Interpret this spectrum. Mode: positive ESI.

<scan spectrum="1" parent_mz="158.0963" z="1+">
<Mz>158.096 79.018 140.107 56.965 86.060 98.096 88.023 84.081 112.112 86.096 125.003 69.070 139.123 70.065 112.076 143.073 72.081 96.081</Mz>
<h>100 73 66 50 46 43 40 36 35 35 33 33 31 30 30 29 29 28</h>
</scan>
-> Best ion formula, uncertain: C11H12N+. This scan alone may not settle the call. Some main peaks are unassigned, so the spectrum may be mixed. Retention time: 104 s.

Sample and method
Source: Homo sapiens
Acquired on: Q Exactive
Study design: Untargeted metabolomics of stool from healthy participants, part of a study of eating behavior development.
Sample: clinical group: healthy; material: stool; method: C18 RP-UHPLC, Q Exactive, positive mode; extract: ethanol-water (9:1)
Project: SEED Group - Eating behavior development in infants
Keywords: Metabolomics
